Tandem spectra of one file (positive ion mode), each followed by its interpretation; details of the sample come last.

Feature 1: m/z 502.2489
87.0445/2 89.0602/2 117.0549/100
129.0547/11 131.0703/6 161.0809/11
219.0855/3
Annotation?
By mass alone: 161.0809 C7H13O4+, 131.0703 C6H11O3+, 129.0547 C6H9O3+, 117.0549 C5H9O3+. Formula: undetermined. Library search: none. tR 349 s.

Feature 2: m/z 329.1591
93.0703/6[C7H9+] 107.0858/7[C8H11+] 109.0651/11[C7H9O+]
111.0443/21[C6H7O2+] 121.1014/7[C9H13+] 125.0598/24[C7H9O2+]
127.0756/11[C7H11O2+] 131.0855/6[C10H11+] 135.0806/6[C9H11O+]
137.0598/12[C8H9O2+] 139.0389/11[C7H7O3+] 139.0753/11[C8H11O2+]
147.0440/7[C9H7O2+] 149.0598/16[C9H9O2+] 149.0962/9[C10H13O+]
163.0752/6[C10H11O2+] 165.0546/21[C9H9O3+] 177.0910/52[C11H13O2+]
191.1066/65[C12H15O2+] 193.0495/40 195.1015/58[C11H15O3+]
205.0859/41 209.1168/15[C12H17O3+] 211.0600/67[C10H11O5+]
219.1015/75[C13H15O3+] 225.0757/70[C11H13O5+] 237.1117/28[C13H17O4+ (C3H8O3 lost)]
247.0961/8[C14H15O4+ (C2H10O3 lost)] 251.1277/15[C14H19O4+ (C2H6O3 lost)] 255.1128/13
265.1048/9 279.1225/10[C15H19O5+ (CH6O2 lost)] 294.1415/9
297.1332/100[C15H21O6+ (CH4O lost)] 311.1346/6 312.1519/7
Annotation?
Likely formula C16H24O7 ([M+H]+, ion C16H25O7+). tR 355 s.

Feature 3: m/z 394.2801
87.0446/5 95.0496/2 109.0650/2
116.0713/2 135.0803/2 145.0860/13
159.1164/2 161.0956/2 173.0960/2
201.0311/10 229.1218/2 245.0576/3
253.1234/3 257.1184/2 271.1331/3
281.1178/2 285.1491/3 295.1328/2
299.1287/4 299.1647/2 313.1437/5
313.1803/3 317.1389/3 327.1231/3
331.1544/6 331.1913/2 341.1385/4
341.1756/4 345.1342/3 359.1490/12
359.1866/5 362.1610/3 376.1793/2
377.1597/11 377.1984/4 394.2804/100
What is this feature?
By mass alone: 173.0960 C12H13O+, 145.0860 C7H13O3+, 135.0803 C9H11O+, 109.0650 C7H9O+, 95.0496 C6H7O+, 87.0446 C4H7O2+. Formula: undetermined. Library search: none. tR 377 s.

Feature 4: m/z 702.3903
86.0607/2 101.0601/57[C5H9O2+] 103.0394/3[C4H7O3+]
112.0760/1 117.0549/14[C5H9O3+] 131.0704/2
132.0656/4[C5H10NO3+] 146.0812/57[C6H12NO3+] 158.0813/2
172.0969/3[C8H14NO3+] 172.1337/2 190.1072/4[C8H16NO4+]
308.1718/1 348.2001/3 366.2133/2
380.1896/2 392.2274/7[C18H34NO8+] 424.2560/1
436.2540/15[C20H38NO9+] 438.2322/3 480.2802/4[C22H42NO10+]
496.2747/1 630.3685/6 684.3776/1
702.3912/100[C31H60NO16+ precursor]
What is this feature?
Likely formula C31H59NO16 ([M+H]+, ion C31H60NO16+). tR 344 s.

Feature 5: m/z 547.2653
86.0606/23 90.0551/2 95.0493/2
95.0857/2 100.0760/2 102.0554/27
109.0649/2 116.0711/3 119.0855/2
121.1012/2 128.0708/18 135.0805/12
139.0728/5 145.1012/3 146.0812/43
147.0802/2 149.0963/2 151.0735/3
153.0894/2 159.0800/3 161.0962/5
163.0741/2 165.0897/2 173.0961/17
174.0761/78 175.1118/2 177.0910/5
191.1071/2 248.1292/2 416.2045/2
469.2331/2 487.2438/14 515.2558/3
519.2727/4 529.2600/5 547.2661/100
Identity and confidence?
By mass alone: 174.0761 C7H12NO4+, 146.0812 C6H12NO3+, 135.0805 C9H11O+, 128.0708 C6H10NO2+, 102.0554 C4H8NO2+, 86.0606 C4H8NO+. Formula: undetermined. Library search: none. tR 404 s.

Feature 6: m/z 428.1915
83.0497/18[C5H7O+] 101.0601/61[C5H9O2+] 103.0394/98[C4H7O3+]
115.0756/19[C6H11O2+] 117.0549/100[C5H9O3+] 117.0913/25[C6H13O2+]
131.0704/89[C6H11O3+] 135.0805/17[C9H11O+] 143.0704/17[C7H11O3+]
145.0858/20[C7H13O3+] 151.0741/21 161.0809/65[C7H13O4+]
161.0959/17[C11H13O+] 219.1226/27[C10H19O5+] 221.1069/79
287.1278/18[C17H19O4+] 301.1431/18[C18H21O4+] 305.1380/21[C17H21O5+]
315.1222/21[C18H19O5+] 315.1588/19[C19H23O4+] 319.1542/18[C18H23O5+]
333.1329/30[C18H21O6+ (C2H9NO3 lost)] 333.1696/17[C19H25O5+ (CH5NO4 lost)] 347.1483/31[C19H23O6+ (CH7NO3 lost)]
347.1862/18 351.1435/20[C18H23O7+ (C2H7NO2 lost)] 361.1273/21
361.1652/23 365.1590/36[C19H25O7+ (CH5NO2 lost)] 375.1424/27
375.1807/31 379.1356/28 380.1979/23
393.1536/69 393.1920/35 411.1607/36
What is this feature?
Likely formula C20H26O9 ([M+NH4]+, ion C20H30NO9+). tR 362 s.

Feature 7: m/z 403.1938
81.0704/1 83.0496/1 93.0704/1[C7H9+]
95.0496/1 95.0858/1 97.0653/1
105.0701/1 107.0858/1 109.0650/2[C7H9O+]
119.0861/1[C9H11+] 121.0652/1 121.1014/1
123.0807/1[C8H11O+] 125.0594/1 133.1012/1[C10H13+]
135.0802/1[C9H11O+] 139.0732/2[C6H12NaO2+] 145.1014/1
147.0804/1 149.0961/1[C10H13O+] 151.0741/2[C7H12NaO2+]
157.1013/1 161.0963/2[C11H13O+] 163.0748/1
165.0903/1[C10H13O2+] 177.0907/1 187.1122/1
189.0904/1 325.1452/1 331.2089/24[C15H32NaO6+ (C2O3 lost)]
345.1515/14[C14H26NaO8+ (C3H6O lost)] 345.1891/31[C15H30NaO7+ (C2H2O2 lost)] 371.1558/1
385.1617/2 385.2107/2 403.1949/100[C17H32NaO9+ precursor]
What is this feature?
Likely formula C17H32O9 ([M+Na]+, ion C17H32NaO9+). This scan alone may not settle the call. tR 394 s.
Ranked candidates for C17H32O9 [M+Na]+: 0.31 C=COCCOCCOCCOCCOCCOCCOCCC(=O)O | 0.14 C=CCOCCOCCOCCOCCOCCOCCOCC(=O)O | 0.55 not listed

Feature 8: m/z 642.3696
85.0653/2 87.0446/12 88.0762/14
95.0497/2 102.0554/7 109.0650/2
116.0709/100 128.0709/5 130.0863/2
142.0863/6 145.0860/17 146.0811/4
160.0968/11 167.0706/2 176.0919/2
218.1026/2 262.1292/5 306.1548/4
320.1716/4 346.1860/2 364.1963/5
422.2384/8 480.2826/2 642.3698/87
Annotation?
Candidate ion formulas, none certain: C29H56NO14+ 0.87. Under C29H56NO14+: main product ions: 422.2384 C19H36NO9+, 364.1963 C16H30NO8+, 320.1716 C14H26NO7+, 306.1548 C13H24NO7+, 262.1292 C11H20NO6+, 160.0968 C7H14NO3+, 145.0860 C7H13O3+, 87.0446 C4H7O2+. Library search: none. tR 432 s.

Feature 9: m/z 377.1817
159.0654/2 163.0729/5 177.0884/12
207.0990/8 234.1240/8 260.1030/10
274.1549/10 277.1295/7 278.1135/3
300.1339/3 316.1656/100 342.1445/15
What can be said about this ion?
Mass differences fit H2O + NH3 to 342.1445. Candidate ion formulas, none certain: C18H25N4O5+ 0.46. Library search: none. tR 366 s.

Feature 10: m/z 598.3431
86.0604/4[C4H8NO+] 87.0447/3 94.0653/2
97.0652/8[C6H9O+] 112.0760/3 115.0756/7[C6H11O2+]
117.0549/25[C5H9O3+] 123.0805/2 139.0733/2
145.0857/2 146.0811/6[C6H12NO3+] 151.0739/3
160.0968/88[C7H14NO3+] 172.0969/3 186.1125/5[C9H16NO3+]
202.1075/2 204.1228/4[C9H18NO4+] 228.1236/2
248.1131/12[C10H18NO6+] 274.1284/3 292.1405/4
302.1589/2 306.1546/6[C13H24NO7+] 330.1551/4
332.1706/2 350.1800/3 360.2009/6
364.1961/2 388.1956/3 408.2221/3
436.2527/3 446.2368/3 508.3106/3
580.3360/8 598.3438/100[C27H52NO13+ precursor]
Best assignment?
Best ion formula, uncertain: C27H52NO13+. Another ion of the same compound would help confirm this. tR 355 s.

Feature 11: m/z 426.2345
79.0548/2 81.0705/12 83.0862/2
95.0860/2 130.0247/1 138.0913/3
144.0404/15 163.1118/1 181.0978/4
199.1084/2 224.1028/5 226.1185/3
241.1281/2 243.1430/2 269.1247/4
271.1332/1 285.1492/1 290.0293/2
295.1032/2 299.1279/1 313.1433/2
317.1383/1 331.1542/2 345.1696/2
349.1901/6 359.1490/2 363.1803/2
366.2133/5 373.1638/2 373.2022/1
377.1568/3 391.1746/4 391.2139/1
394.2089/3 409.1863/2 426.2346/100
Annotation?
Mass differences fit CH4O to 394.2089, C2H4O2 to 366.2133. By mass alone: 163.1118 C11H15O+, 138.0913 C8H12NO+, 95.0860 C7H11+. Formula: undetermined. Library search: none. tR 427 s.

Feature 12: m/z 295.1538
93.0703/19[C7H9+] 99.0809/64[C6H11O+] 105.0702/22[C8H9+]
107.0859/33[C8H11+] 119.0857/28[C9H11+] 121.1014/19[C9H13+]
125.0962/19[C8H13O+] 133.1013/31[C10H13+] 135.0804/20[C9H11O+]
145.1012/19[C11H13+] 147.0803/25[C10H11O+] 147.1168/30[C11H15+]
149.0961/19[C10H13O+] 157.1011/29[C12H13+] 159.1169/20[C12H15+]
161.0960/38[C11H13O+] 171.1167/32[C13H15+] 175.0755/24[C11H11O2+]
175.1117/48[C12H15O+] 177.0909/19[C11H13O2+] 179.1067/20[C11H15O2+]
189.0907/23[C12H13O2+] 189.1273/45[C13H17O+] 199.1118/30[C14H15O+ (C2H8O4 lost)]
203.1064/55[C13H15O2+ (C3H8O3 lost)] 217.1223/100[C14H17O2+ (C2H6O3 lost)] 219.0568/21
221.1167/37[C13H17O3+ (C3H6O2 lost)] 231.1378/32[C15H19O2+ (CH2O2 + H2O lost)] 235.1320/65
245.1170/51[C15H17O3+ (CH6O2 lost)] 249.1488/37[C15H21O3+ (CH2O2 lost)] 259.1330/23[C16H19O3+ (2 H2O lost)]
263.1272/65[C15H19O4+ (CH4O lost)] 277.1429/56[C16H21O4+ (H2O lost)] 295.1540/55[C16H23O5+ precursor]
Annotation?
Likely formula C16H22O5 ([M+H]+, ion C16H23O5+). tR 426 s.

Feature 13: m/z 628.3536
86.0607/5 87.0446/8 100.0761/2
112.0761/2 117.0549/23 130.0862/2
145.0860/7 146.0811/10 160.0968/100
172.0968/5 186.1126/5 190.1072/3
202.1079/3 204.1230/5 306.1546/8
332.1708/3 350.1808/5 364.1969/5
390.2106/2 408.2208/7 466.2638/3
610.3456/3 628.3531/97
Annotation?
By mass alone: 160.0968 C7H14NO3+, 146.0811 C6H12NO3+, 145.0860 C7H13O3+, 117.0549 C5H9O3+, 87.0446 C4H7O2+. Formula: undetermined. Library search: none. tR 415 s.

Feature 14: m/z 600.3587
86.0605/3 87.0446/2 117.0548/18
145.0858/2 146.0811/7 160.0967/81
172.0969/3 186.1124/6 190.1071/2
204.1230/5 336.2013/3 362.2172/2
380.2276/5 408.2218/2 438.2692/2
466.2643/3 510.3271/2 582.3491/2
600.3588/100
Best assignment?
Candidate ion formulas, none certain: C27H54NO13+ 0.73; C31H56NO6P2+ 0.24. Under C27H54NO13+: assigned ions: 380.2276 C17H34NO8+, 336.2013 C15H30NO7+, 204.1230 C9H18NO4+, 186.1124 C9H16NO3+, 172.0969 C8H14NO3+, 160.0967 C7H14NO3+, 146.0811 C6H12NO3+, 117.0548 C5H9O3+. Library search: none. tR 352 s.

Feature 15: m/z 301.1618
90.0918/6[C4H12NO+] 91.0951/2 107.0859/2
133.0284/2 134.0315/2 163.0726/76[C6H7N6+]
165.0884/6[C6H9N6+] 177.0884/11 188.1644/3
195.0991/8[C7H11N6O+] 205.1227/2 207.0992/4[C8H11N6O+ (C3H10O3 lost)]
209.1149/3 211.0756/2 212.0787/6[C7H10N5O3+ (C4H11NO lost)]
225.1094/6[C8H13N6O2+ (C3H8O2 lost)] 239.1248/4[C9H15N6O2+ (C2H6O2 lost)] 266.1463/2
301.1618/100[C11H21N6O4+ precursor]
Annotation?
Likely formula C11H20N6O4 ([M+H]+, ion C11H21N6O4+). This scan alone may not settle the call. tR 349 s.
Ranked candidates: 0.15 COCNc1nc(N(CO)COC)nc(N(CO)COC)n1 as [M+H-H2O]+ | 0.06 COCNc1nc(NC(C)=O)nc(N(COC)COC)n1 as [M+H]+ | 0.05 COCN(CO)c1nc(NCO)nc(N(COC)COC)n1 as [M+H-H2O]+ | 0.03 COCNc1nc(N(C)COC)nc(N(C=O)COC)n1 as [M+H]+ | 0.71 not listed

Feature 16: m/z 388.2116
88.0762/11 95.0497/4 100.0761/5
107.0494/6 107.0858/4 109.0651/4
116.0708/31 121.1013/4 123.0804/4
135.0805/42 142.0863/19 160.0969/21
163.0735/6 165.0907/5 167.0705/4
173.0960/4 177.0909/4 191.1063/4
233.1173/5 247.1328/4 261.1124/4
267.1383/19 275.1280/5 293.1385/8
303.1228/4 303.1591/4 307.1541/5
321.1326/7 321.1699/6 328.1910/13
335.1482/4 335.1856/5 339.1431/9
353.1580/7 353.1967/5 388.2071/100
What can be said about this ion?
Mass differences fit C2H4O2 to 328.1910. Candidate ion formulas, none certain: C22H30NO5+ 0.57. Under C22H30NO5+: main product ions: 335.1856 C19H27O5+, 328.1910 C20H26NO3+, 321.1699 C18H25O5+, 307.1541 C17H23O5+, 303.1591 C18H23O4+, 303.1228 C17H19O5+, 293.1385 C16H21O5+, 275.1280 C16H19O4+, 267.1383 C18H19O2+, 261.1124 C15H17O4+, 247.1328 C15H19O3+, 233.1173 C14H17O3+, 191.1063 C12H15O2+, 177.0909 C11H13O2+, 173.0960 C12H13O+, 167.0705 C9H11O3+, 165.0907 C10H13O2+, 160.0969 C7H14NO3+, 142.0863 C7H12NO2+, 135.0805 C9H11O+, 123.0804 C8H11O+, 121.1013 C9H13+, 116.0708 C5H10NO2+, 109.0651 C7H9O+, 107.0858 C8H11+, 107.0494 C7H7O+, 100.0761 C5H10NO+, 95.0497 C6H7O+, 88.0762 C4H10NO+. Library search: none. tR 408 s.

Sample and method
Source given for the study: environmental samples
Instrument: Q Exactive
Preparation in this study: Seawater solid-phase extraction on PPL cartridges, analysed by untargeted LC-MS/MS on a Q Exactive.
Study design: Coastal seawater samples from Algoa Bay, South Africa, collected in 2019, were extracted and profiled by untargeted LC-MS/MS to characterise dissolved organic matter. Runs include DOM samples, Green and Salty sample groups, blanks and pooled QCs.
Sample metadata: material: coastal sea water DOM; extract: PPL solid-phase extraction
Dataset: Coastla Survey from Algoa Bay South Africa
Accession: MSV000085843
